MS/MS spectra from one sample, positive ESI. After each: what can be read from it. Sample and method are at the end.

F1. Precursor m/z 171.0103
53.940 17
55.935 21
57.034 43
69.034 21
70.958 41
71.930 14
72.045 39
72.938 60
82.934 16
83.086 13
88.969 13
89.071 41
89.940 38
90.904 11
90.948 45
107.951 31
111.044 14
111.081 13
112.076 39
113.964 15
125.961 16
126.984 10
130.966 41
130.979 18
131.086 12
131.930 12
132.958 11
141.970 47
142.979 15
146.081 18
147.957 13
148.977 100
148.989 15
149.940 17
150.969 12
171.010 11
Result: Reads as inorganic or metal-containing ion. Estimated probability 0.65. RT = 0.7 min

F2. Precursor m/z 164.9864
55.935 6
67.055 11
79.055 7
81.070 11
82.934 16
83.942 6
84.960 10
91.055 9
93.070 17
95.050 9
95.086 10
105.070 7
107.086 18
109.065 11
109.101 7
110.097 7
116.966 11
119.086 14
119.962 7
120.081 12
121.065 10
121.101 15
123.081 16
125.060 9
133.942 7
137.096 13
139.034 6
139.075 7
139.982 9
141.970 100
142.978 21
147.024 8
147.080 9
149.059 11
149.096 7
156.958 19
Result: Not annotated. RT = 0.7 min

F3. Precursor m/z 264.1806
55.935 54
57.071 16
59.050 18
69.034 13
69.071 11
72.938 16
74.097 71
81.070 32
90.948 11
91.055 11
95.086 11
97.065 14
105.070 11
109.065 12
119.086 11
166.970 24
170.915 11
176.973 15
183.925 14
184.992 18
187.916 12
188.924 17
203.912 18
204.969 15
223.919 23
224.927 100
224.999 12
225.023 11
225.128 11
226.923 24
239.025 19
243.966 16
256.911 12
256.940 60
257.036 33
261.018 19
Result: Small ions: 74.097 C4H12N+. RT = 0.7 min

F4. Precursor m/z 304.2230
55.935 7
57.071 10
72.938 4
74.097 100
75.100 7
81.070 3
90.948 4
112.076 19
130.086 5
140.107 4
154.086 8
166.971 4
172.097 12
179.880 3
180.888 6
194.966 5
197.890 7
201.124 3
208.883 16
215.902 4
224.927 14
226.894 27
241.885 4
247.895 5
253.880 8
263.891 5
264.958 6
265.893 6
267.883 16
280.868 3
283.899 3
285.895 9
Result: Small ions: 112.076 C6H10NO+, 74.097 C4H12N+. RT = 0.7 min

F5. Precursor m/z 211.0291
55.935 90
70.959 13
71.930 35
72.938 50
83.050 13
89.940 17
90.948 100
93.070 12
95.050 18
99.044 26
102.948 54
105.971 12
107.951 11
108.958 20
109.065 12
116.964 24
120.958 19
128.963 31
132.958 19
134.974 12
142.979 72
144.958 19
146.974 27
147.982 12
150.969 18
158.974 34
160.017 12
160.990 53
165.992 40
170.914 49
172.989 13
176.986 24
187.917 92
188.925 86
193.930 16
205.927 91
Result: Reads as inorganic or metal-containing ion. Estimated probability 0.65. RT = 0.8 min

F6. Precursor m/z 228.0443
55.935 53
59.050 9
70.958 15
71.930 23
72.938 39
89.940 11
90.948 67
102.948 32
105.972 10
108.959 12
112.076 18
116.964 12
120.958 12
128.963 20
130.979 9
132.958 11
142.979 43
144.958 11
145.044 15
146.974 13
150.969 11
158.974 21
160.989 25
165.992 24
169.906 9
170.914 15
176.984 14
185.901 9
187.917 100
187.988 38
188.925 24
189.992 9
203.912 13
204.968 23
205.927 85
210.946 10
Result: Reads as inorganic or metal-containing ion. Estimated probability 0.65. RT = 0.8 min

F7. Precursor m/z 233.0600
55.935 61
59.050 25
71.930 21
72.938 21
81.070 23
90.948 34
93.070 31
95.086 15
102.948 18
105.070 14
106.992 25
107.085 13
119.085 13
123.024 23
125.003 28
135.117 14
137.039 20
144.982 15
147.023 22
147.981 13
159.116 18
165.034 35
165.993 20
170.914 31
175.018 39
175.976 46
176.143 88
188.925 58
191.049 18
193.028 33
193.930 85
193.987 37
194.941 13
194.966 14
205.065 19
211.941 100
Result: Mass differences fit CO to 205.065, C2H2O to 191.049. Small ions: 95.086 C7H11+, 93.070 C7H9+, 81.070 C6H9+, 59.050 C3H7O+. RT = 0.7 min

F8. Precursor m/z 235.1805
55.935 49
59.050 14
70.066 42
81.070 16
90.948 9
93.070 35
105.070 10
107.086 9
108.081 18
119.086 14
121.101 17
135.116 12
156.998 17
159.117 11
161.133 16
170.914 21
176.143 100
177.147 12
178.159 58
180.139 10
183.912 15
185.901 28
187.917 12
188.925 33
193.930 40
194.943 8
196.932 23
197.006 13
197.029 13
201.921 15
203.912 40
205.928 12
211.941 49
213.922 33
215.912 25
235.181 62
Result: Best ion formula, uncertain: C14H23N2O+. This scan alone may not settle the call. Some main peaks are unassigned, so the spectrum may be mixed. RT = 0.7 min

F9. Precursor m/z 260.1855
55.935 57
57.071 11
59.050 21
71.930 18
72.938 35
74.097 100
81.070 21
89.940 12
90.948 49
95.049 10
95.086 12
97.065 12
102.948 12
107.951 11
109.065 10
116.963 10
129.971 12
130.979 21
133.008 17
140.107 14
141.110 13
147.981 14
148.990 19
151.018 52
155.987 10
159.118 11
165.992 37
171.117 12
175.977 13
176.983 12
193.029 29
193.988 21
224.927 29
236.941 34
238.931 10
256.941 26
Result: Ion formula C13H26NO4+; adduct and structure open. Some main peaks are unassigned, so the spectrum may be mixed. RT = 0.8 min

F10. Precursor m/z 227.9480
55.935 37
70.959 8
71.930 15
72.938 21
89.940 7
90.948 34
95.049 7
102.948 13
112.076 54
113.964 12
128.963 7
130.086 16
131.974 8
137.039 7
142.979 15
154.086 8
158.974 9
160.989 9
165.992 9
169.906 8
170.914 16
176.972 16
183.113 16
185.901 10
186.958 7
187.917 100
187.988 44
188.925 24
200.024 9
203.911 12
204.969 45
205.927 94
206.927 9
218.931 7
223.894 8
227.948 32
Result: Reads as inorganic or metal-containing ion. Estimated probability 0.80. RT = 0.7 min

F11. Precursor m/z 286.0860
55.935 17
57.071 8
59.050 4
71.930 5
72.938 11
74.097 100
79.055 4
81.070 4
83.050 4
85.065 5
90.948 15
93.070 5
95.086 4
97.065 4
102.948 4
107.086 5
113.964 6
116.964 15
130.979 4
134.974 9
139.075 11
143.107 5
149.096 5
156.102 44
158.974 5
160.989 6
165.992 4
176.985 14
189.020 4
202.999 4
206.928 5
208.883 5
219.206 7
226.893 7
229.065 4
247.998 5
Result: Small ions: 156.102 C8H14NO2+, 74.097 C4H12N+. RT = 0.8 min

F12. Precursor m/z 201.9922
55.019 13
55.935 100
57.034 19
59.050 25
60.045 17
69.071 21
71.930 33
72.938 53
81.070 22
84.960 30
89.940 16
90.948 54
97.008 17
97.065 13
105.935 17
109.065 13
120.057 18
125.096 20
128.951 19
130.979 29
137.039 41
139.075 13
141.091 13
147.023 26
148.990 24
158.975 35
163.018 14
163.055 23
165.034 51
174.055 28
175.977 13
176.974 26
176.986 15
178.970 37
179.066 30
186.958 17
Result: Mass differences fit C6H10O4 to 55.935. RT = 0.8 min

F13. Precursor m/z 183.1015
55.935 23
56.943 16
59.050 15 C3H7O+
67.055 10 C5H7+
71.050 14 C4H7O+
72.938 53
81.070 16 C6H9+
83.050 9 C5H7O+
90.948 25
93.070 21 C7H9+ (C3H6O3 lost)
95.050 11 C6H7O+ (C4H8O2 lost)
95.086 22 C7H11+ (C3H4O3 lost)
97.065 23 C6H9O+ (C4H6O2 lost)
97.969 14
99.044 55 C5H7O2+ (C5H8O lost)
109.065 12 C7H9O+ (C3H6O2 lost)
109.102 12 C8H13+ (C2H2O3 lost)
113.964 100
119.071 16 C5H11O3+ (C5H4 lost)
119.085 11 C9H11+ (CH2O2 + H2O lost)
123.081 37
125.060 34 C7H9O2+ (C3H6O lost)
125.096 12 C8H13O+ (C2H2O2 lost)
127.075 10 C7H11O2+ (C3H4O lost)
128.076 16
131.974 40
137.096 20 C9H13O+ (CH2O2 lost)
139.075 9 C8H11O2+ (C2H4O lost)
141.959 19
145.034 15
147.081 9
155.107 12 C9H15O2+ (CO lost)
159.969 26
165.091 21 C10H13O2+ (H2O lost)
173.972 17
183.101 19 C10H15O3+ precursor
Result: Likely formula C10H14O3 ([M+H]+, ion C10H15O3+). Estimated probability 0.77. RT = 0.8 min

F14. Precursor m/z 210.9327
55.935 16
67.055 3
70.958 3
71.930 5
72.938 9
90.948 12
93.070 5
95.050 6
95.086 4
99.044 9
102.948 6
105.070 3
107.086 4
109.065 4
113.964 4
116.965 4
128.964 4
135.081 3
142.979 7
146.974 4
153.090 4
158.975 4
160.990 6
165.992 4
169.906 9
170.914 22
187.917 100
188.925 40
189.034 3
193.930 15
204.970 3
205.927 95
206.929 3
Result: Reads as iron adduct ion (FeC3H6NO4Cl+). Estimated probability 0.75. RT = 0.7 min

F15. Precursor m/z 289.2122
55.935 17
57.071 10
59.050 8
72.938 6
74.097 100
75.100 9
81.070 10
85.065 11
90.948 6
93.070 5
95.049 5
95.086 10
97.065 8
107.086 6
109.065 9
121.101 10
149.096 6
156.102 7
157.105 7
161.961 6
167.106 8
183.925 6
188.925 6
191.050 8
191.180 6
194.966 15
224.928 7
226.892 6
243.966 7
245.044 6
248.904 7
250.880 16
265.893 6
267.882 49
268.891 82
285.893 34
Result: Best ion formula, uncertain: C14H29N2O4+. Another ion of the same compound would help confirm this. Some main peaks are unassigned, so the spectrum may be mixed. RT = 0.8 min

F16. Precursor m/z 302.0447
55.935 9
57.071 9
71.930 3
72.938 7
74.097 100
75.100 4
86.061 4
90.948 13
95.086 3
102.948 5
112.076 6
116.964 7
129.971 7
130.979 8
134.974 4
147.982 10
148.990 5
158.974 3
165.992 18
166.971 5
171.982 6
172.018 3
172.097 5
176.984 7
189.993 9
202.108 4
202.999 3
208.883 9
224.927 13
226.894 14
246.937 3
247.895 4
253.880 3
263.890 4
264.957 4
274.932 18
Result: Reads as inorganic or metal-containing ion. Estimated probability 0.65. RT = 0.8 min

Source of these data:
Source given for the study: environmental samples
Instrument: Q Exactive HF
Preparation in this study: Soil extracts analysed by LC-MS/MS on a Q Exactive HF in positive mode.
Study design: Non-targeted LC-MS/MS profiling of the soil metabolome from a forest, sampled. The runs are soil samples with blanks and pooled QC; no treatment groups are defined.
Material: forest soil
Setting: forest
Method: positive mode LC-MS/MS, Q Exactive HF
Data set: Tuebingen Forest Soil Meta-Metabolome
Repository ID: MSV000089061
